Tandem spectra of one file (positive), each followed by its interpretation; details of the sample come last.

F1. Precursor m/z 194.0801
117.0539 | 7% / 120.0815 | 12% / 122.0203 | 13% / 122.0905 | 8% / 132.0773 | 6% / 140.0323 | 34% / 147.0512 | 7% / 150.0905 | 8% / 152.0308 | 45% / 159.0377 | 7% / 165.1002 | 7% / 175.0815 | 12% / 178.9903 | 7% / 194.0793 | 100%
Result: Composition C10H12NO3+; not identified further. This ion alone may not settle the call. tR 132 s.

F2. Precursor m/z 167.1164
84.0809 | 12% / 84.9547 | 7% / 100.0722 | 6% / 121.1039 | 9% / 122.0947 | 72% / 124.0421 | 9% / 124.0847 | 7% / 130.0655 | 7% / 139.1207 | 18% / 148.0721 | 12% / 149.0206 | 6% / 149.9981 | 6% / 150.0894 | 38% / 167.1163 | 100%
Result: Ion formula probably C9H15N2O+. May be an in-source fragment. tR 133 s.
Fragment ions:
- 84.0809 = C5H10N+ (loss of C4H5NO)
- 122.0947 = C8H12N+ (loss of CH3NO)
- 139.1207 = C8H15N2+ (loss of CO)
- 150.0894 = C9H12NO+ (loss of NH3)
- 167.1163 = precursor

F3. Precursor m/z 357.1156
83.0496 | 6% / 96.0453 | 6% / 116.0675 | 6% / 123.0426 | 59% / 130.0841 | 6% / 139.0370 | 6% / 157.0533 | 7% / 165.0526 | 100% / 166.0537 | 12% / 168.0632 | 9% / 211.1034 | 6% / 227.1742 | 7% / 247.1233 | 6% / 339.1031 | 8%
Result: C16H21O9+; most likely C16H20O9 as [M+H]+. No structure assigned. A better scan would help confirm this. tR 133 s.
Fragment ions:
- 83.0496 = C5H7O+
- 123.0426 = C7H7O2+
- 139.0370 = C7H7O3+
- 165.0526 = C9H9O3+
- 339.1031 = C16H19O8+ (loss of H2O)
Candidates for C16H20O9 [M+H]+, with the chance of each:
- O=C(CCc1ccc(O)c(O)c1)OC1CC(O)(C(=O)O)CC(O)C1O, p=16%
- something else, p=84%

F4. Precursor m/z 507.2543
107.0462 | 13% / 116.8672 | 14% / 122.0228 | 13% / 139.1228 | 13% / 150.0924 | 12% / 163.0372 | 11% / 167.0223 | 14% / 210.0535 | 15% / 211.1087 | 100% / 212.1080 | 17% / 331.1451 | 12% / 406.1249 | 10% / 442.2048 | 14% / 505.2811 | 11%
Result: Ion formula probably C23H35N6O7+. This ion alone may not settle the call. tR 135 s.
Fragment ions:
- 122.0228 = C6H4NO2+
- 139.1228 = C8H15N2+
- 163.0372 = C9H7O3+
- 210.0535 = C13H8NO2+
- 211.1087 = C15H15O+
- 442.2048 = C22H28N5O5+ (loss of CH7NO2)

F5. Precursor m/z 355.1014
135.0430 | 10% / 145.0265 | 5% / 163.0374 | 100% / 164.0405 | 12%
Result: Likely Chlorogenic Acid, O=C(C=Cc1ccc(O)c(O)c1)OC1CC(O)(C(=O)O)CC(O)C1O (C16H18O9, [M+H]+). Likely class: Cinnamic acids and derivatives. tR 142 s.
Fragment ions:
- 135.0430 = C8H7O2+ (*C=Cc1ccc(O)c(O)c1)
- 145.0265 = C9H5O2+
- 163.0374 = C9H7O3+ caffeoyl acylium
Candidates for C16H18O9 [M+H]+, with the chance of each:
- Chlorogenic Acid, O=C(C=Cc1ccc(O)c(O)c1)OC1CC(O)(C(=O)O)CC(O)C1O, p=87%
- Cryptochlorogenic acid, O=C(C=Cc1ccc(O)c(O)c1)OC1C(O)CC(O)(C(=O)O)CC1O, p=4%
- something else, p=9%

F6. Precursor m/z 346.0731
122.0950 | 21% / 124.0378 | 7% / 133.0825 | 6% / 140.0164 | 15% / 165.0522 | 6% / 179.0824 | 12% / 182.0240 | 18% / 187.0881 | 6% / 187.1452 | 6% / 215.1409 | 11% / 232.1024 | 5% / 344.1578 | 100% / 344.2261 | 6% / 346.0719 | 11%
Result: Composition C17H16NO5S+; not identified further. This ion alone may not settle the call. Some main peaks are unassigned, so the spectrum may be mixed. tR 171 s.

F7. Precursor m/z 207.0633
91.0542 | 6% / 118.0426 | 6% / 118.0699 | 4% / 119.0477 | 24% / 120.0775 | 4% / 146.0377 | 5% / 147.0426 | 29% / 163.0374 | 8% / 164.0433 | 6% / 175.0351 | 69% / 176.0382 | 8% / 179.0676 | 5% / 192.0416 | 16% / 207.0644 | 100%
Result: Likely Sinapic acid, COc1cc(C=CC(=O)O)cc(OC)c1O (C11H12O5, [M+H-H2O]+). tR 177 s.
Fragment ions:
- 91.0542 = C7H7+ benzyl/tropylium
- 119.0477 = C8H7O+ (loss of C3H4O3)
- 147.0426 = C9H7O2+ coumaroyl acylium
- 163.0374 = C9H7O3+ caffeoyl acylium
- 179.0676 = C10H11O3+ (loss of CO)
- 207.0644 = precursor
Candidates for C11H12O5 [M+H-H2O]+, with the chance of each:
- Sinapic acid, COc1cc(C=CC(=O)O)cc(OC)c1O, p=80%
- something else, p=20%

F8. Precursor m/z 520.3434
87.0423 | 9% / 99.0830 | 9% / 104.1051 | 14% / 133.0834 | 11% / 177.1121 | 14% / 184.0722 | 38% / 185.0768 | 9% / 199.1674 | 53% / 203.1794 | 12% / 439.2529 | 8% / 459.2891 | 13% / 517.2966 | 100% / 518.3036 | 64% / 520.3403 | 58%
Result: Ion formula probably C26H51NO7P+. A better scan would help confirm this. tR 343 s.

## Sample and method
Organism or sample type: Homo sapiens
Mass spectrometer: maXis impact HD
This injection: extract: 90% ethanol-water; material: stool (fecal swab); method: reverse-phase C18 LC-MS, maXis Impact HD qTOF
Title: American Gut Phase 1 - Metabolomics
Tags: human, stool, fecal, metabolome
